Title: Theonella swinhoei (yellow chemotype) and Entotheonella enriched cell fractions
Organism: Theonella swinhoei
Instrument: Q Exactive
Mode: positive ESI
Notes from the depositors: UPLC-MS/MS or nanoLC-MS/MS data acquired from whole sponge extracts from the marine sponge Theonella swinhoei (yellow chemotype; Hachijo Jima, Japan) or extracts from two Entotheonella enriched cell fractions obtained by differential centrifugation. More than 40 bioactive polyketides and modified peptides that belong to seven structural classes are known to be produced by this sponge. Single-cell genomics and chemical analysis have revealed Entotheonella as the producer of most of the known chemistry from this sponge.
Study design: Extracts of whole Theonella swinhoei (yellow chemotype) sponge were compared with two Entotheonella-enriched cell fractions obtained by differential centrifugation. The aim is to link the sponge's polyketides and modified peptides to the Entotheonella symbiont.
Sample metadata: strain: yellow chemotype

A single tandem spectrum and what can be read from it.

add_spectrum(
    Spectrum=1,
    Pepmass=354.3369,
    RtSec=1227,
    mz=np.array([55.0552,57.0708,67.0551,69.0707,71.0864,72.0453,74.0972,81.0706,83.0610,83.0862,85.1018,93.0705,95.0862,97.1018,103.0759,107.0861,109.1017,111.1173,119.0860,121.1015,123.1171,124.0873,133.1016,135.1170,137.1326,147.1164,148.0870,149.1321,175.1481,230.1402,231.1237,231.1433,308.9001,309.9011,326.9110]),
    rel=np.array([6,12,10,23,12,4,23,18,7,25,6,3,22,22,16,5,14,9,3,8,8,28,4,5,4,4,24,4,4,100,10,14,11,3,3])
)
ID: Low-mass fragments fit 148.0870 C8H10N3+, 124.0873 C6H10N3+, 123.1171 C9H15+, 121.1015 C9H13+, 111.1173 C8H15+, 109.1017 C8H13+, 103.0759 C5H11O2+, 97.1018 C7H13+, 95.0862 C7H11+, 85.1018 C6H13+, 83.0862 C6H11+, 83.0610 C4H7N2+, 81.0706 C6H9+, 74.0972 C4H12N+, 71.0864 C5H11+, 69.0707 C5H9+, 67.0551 C5H7+, 57.0708 C4H9+, 55.0552 C4H7+.
